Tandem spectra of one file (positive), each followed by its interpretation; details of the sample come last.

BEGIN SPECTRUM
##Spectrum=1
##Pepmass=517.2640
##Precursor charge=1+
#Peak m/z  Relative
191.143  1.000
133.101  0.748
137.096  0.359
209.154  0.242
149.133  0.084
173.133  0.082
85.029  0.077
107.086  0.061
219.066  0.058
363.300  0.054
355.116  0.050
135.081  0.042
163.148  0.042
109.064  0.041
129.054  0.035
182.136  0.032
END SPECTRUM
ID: [M+H]+ of C25H40O11; a weak lead is Gusanlungionoside A, CC1=CC(=O)CC(C)(C)C1C=CC(C)OC1OC(CO)C(O)C(O)C1OC1OC(C)C(O)C(O)C1O or something close to it. Likely class: Fatty Acyls. Elutes at 4.6 min.
Structure candidates for C25H40O11 [M+H]+, most likely first: Gusanlungionoside A, CC1=CC(=O)CC(C)(C)C1C=CC(C)OC1OC(CO)C(O)C(O)C1OC1OC(C)C(O)C(O)C1O, p=0.06; Eriojaposide B, CC1=CC(=O)CC(C)(C)C1C=CC(C)OC1OC(COC2OC(C)C(O)C(O)C2O)C(O)C(O)C1O, p=0.04; something else, p=0.90
Peak assignments: m/z 85.029 C4H5O2+; m/z 107.086 C8H11+; m/z 109.064 C7H9O+; m/z 133.101 C10H13+; m/z 135.081 C9H11O+; m/z 137.096 C9H13O+; m/z 149.133 C11H17+; m/z 163.148 C12H19+; m/z 173.133 C13H17+; m/z 191.143 C13H19O+; m/z 209.154 C13H21O2+; m/z 219.066 C12H11O4+

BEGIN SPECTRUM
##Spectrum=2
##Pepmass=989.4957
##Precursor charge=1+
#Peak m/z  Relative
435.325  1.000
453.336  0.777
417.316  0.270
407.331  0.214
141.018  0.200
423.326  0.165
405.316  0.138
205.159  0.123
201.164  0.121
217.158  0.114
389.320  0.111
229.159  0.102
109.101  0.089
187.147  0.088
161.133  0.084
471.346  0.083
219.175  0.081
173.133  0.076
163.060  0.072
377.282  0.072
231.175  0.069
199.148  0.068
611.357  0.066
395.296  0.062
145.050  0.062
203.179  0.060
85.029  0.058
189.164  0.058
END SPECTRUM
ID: [M+H]+ of C48H76O21; a weak lead is CC1(C)CCC2(C(=O)OC3OC(CO)C(O)C(O)C3O)CCC3(C)C(=CCC4C5(C)CC(O)C(OC6OC(C(=O)O)C(O)C(OC7OC(CO)C(O)C(O)C7O)C6O)C(C)(CO)C5CCC43C)C2C1 or something close to it. Elutes at 4.7 min.
Peak assignments: m/z 85.029 C4H5O2+; m/z 109.101 C8H13+; m/z 141.018 C6H5O4+; m/z 145.050 C6H9O4+; m/z 161.133 C12H17+; m/z 163.060 C6H11O5+; m/z 173.133 C13H17+; m/z 187.147 C14H19+; m/z 199.148 C15H19+; m/z 201.164 C15H21+; m/z 203.179 C15H23+; m/z 205.159 C14H21O+; m/z 217.158 C15H21O+; m/z 219.175 C15H23O+; m/z 229.159 C16H21O+; m/z 231.175 C16H23O+; m/z 389.320 C29H41+; m/z 395.296 C27H39O2+; m/z 405.316 C29H41O+; m/z 407.331 C29H43O+; m/z 417.316 C30H41O+; m/z 423.326 C29H43O2+; m/z 435.325 C30H43O2+; m/z 453.336 C30H45O3+; m/z 471.346 C30H47O4+; m/z 611.357 C36H51O8+

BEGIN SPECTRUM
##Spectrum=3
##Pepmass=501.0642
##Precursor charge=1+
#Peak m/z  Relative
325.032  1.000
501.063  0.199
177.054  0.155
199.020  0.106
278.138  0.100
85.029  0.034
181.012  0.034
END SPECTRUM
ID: Likely Quercetin-3-O-glucuronide, O=C(O)C1OC(Oc2c(-c3ccc(O)c(O)c3)oc3cc(O)cc(O)c3c2=O)C(O)C(O)C1O or a close isomer (C21H18O13, [M+Na]+). Likely class: Flavonoids. Elutes at 4.7 min.
Structure candidates for C21H18O13 [M+Na]+, most likely first: Quercetin-3-O-glucuronide, O=C(O)C1OC(Oc2c(-c3ccc(O)c(O)c3)oc3cc(O)cc(O)c3c2=O)C(O)C(O)C1O, p=0.81; something else, p=0.19
Peak assignments: m/z 177.054 C10H9O3+; m/z 325.032 C15H10NaO7+; m/z 501.063 C21H18NaO13+ precursor

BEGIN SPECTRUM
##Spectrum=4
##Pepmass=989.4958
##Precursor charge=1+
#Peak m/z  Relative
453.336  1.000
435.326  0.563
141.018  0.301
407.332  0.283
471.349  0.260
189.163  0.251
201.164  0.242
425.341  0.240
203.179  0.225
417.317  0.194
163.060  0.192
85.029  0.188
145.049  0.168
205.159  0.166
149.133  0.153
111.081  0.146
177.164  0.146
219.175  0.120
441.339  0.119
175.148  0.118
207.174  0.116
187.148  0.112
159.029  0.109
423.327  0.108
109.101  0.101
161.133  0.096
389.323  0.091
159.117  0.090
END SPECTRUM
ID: [M+H]+ of C48H76O21; a weak lead is CC1(C)CCC2(C(=O)OC3OC(CO)C(O)C(O)C3O)CCC3(C)C(=CCC4C5(C)CC(O)C(OC6OC(CO)C(O)C(OC7OC(C(=O)O)C(O)C(O)C7O)C6O)C(C)(CO)C5CCC43C)C2C1 or something close to it. Elutes at 4.7 min.
Peak assignments: m/z 85.029 C4H5O2+; m/z 109.101 C8H13+; m/z 111.081 C7H11O+; m/z 141.018 C6H5O4+; m/z 145.049 C6H9O4+; m/z 149.133 C11H17+; m/z 159.029 C6H7O5+; m/z 159.117 C12H15+; m/z 161.133 C12H17+; m/z 163.060 C6H11O5+; m/z 175.148 C13H19+; m/z 177.164 C13H21+; m/z 187.148 C14H19+; m/z 201.164 C15H21+; m/z 203.179 C15H23+; m/z 205.159 C14H21O+; m/z 207.174 C14H23O+; m/z 219.175 C15H23O+; m/z 407.332 C29H43O+; m/z 417.317 C30H41O+; m/z 423.327 C29H43O2+; m/z 425.341 C29H45O2+; m/z 435.326 C30H43O2+; m/z 441.339 C29H45O3+; m/z 453.336 C30H45O3+; m/z 471.349 C30H47O4+

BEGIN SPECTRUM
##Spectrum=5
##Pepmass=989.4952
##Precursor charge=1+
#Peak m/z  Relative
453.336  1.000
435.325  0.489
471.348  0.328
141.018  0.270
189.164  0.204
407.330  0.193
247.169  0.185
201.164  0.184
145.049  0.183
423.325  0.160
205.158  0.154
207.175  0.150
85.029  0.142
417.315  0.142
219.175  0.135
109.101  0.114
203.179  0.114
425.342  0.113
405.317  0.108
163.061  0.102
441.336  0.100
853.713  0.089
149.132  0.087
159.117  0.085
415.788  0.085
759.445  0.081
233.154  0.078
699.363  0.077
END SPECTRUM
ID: Likely formula C48H76O21 ([M+H]+, ion C48H77O21+). Elutes at 4.7 min.
Structure candidates for C48H76O21 [M+H]+, most likely first: CC1(C)CCC2(C(=O)OC3OC(CO)C(O)C(O)C3O)CCC3(C)C(=CCC4C5(C)CC(O)C(OC6OC(C(=O)O)C(OC7OC(CO)C(O)C(O)C7O)C(O)C6O)C(C)(CO)C5CCC43C)C2C1, p=0.04; CC1(C)CCC2(C(=O)OC3OC(CO)C(OC4OC(CO)C(O)C(O)C4O)C(O)C3O)CCC3(C)C(=CCC4C5(C)CCC(OC6OC(C(=O)O)C(O)C(O)C6O)C(CO)(CO)C5CCC43C)C2C1, p=0.04; CC1(C)CCC2(C(=O)OC3OC(CO)C(O)C(O)C3O)CCC3(C)C(=CCC4C5(C)CC(O)C(OC6OC(C(=O)O)C(O)C(OC7OC(CO)C(O)C(O)C7O)C6O)C(C)(CO)C5CCC43C)C2C1, p=0.03; something else, p=0.89
Peak assignments: m/z 85.029 C4H5O2+; m/z 109.101 C8H13+; m/z 141.018 C6H5O4+; m/z 145.049 C6H9O4+; m/z 149.132 C11H17+; m/z 159.117 C12H15+; m/z 163.061 C6H11O5+; m/z 201.164 C15H21+; m/z 203.179 C15H23+; m/z 205.158 C14H21O+; m/z 207.175 C14H23O+; m/z 219.175 C15H23O+; m/z 233.154 C15H21O2+; m/z 247.169 C16H23O2+; m/z 405.317 C29H41O+; m/z 407.330 C29H43O+; m/z 417.315 C30H41O+; m/z 423.325 C29H43O2+; m/z 425.342 C29H45O2+; m/z 435.325 C30H43O2+; m/z 441.336 C29H45O3+; m/z 453.336 C30H45O3+; m/z 471.348 C30H47O4+; m/z 759.445 C46H63O9+

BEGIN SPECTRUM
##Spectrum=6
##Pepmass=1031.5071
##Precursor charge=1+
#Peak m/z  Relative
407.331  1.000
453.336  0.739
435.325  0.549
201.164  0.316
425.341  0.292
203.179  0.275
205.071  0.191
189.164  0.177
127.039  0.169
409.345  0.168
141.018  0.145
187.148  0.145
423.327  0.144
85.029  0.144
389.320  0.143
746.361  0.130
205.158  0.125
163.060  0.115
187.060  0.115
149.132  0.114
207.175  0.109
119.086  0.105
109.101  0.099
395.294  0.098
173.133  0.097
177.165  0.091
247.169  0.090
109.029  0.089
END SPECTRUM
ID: Likely formula C50H78O22 ([M+H]+, ion C50H79O22+). Elutes at 4.8 min.
Peak assignments: m/z 85.029 C4H5O2+; m/z 109.029 C6H5O2+; m/z 109.101 C8H13+; m/z 119.086 C9H11+; m/z 127.039 C6H7O3+; m/z 141.018 C6H5O4+; m/z 149.132 C11H17+; m/z 163.060 C6H11O5+; m/z 173.133 C13H17+; m/z 177.165 C13H21+; m/z 187.060 C8H11O5+; m/z 187.148 C14H19+; m/z 201.164 C15H21+; m/z 203.179 C15H23+; m/z 205.071 C8H13O6+; m/z 205.158 C14H21O+; m/z 207.175 C14H23O+; m/z 247.169 C16H23O2+; m/z 389.320 C29H41+; m/z 395.294 C27H39O2+; m/z 407.331 C29H43O+; m/z 409.345 C29H45O+; m/z 423.327 C29H43O2+; m/z 425.341 C29H45O2+; m/z 435.325 C30H43O2+; m/z 453.336 C30H45O3+; m/z 746.361 C32H58O19+•

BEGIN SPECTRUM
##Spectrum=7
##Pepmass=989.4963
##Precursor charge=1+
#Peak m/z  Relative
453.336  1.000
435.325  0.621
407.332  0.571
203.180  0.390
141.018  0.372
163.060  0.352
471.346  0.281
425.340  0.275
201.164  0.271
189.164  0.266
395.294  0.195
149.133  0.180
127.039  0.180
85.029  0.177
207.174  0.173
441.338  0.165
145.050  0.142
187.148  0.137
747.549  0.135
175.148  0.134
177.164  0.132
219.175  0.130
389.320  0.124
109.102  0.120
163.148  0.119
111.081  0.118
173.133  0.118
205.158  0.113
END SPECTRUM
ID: [M+H]+ of C48H76O21; a weak lead is CC1(C)CCC2(C(=O)OC3OC(CO)C(O)C(O)C3O)CCC3(C)C(=CCC4C5(C)CC(O)C(OC6OC(CO)C(O)C(OC7OC(C(=O)O)C(O)C(O)C7O)C6O)C(C)(CO)C5CCC43C)C2C1 or something close to it. Elutes at 4.8 min.
Peak assignments: m/z 85.029 C4H5O2+; m/z 109.102 C8H13+; m/z 111.081 C7H11O+; m/z 127.039 C6H7O3+; m/z 141.018 C6H5O4+; m/z 145.050 C6H9O4+; m/z 149.133 C11H17+; m/z 163.060 C6H11O5+; m/z 163.148 C12H19+; m/z 173.133 C13H17+; m/z 175.148 C13H19+; m/z 177.164 C13H21+; m/z 187.148 C14H19+; m/z 201.164 C15H21+; m/z 203.180 C15H23+; m/z 205.158 C14H21O+; m/z 207.174 C14H23O+; m/z 219.175 C15H23O+; m/z 389.320 C29H41+; m/z 395.294 C27H39O2+; m/z 407.332 C29H43O+; m/z 425.340 C29H45O2+; m/z 435.325 C30H43O2+; m/z 441.338 C29H45O3+; m/z 453.336 C30H45O3+; m/z 471.346 C30H47O4+

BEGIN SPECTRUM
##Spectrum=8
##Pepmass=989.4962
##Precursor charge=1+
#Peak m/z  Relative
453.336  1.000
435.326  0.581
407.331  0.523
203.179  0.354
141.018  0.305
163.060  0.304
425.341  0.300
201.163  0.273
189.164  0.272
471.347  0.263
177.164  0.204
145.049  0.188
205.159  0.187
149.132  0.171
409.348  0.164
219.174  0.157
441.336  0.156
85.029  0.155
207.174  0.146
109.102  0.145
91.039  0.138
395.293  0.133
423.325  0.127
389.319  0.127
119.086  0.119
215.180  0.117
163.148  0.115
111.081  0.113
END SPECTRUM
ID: [M+H]+ of C48H76O21; a weak lead is CC1(C)CCC2(C(=O)OC3OC(CO)C(O)C(O)C3O)CCC3(C)C(=CCC4C5(C)CC(O)C(OC6OC(CO)C(O)C(OC7OC(C(=O)O)C(O)C(O)C7O)C6O)C(C)(CO)C5CCC43C)C2C1 or something close to it. Elutes at 4.8 min.
Peak assignments: m/z 85.029 C4H5O2+; m/z 91.039 C3H7O3+; m/z 109.102 C8H13+; m/z 111.081 C7H11O+; m/z 119.086 C9H11+; m/z 141.018 C6H5O4+; m/z 145.049 C6H9O4+; m/z 149.132 C11H17+; m/z 163.060 C6H11O5+; m/z 163.148 C12H19+; m/z 177.164 C13H21+; m/z 201.163 C15H21+; m/z 203.179 C15H23+; m/z 205.159 C14H21O+; m/z 207.174 C14H23O+; m/z 215.180 C16H23+; m/z 219.174 C15H23O+; m/z 395.293 C27H39O2+; m/z 407.331 C29H43O+; m/z 409.348 C29H45O+; m/z 423.325 C29H43O2+; m/z 425.341 C29H45O2+; m/z 435.326 C30H43O2+; m/z 441.336 C29H45O3+; m/z 453.336 C30H45O3+; m/z 471.347 C30H47O4+

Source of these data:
Sample origin: Arachis hypogaea
Mass spectrometer: Orbitrap Fusion
Study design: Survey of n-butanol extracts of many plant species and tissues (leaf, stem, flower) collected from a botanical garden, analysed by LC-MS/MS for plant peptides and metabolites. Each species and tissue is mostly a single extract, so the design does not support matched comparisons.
Setting: botanical garden, adult live plants
Title: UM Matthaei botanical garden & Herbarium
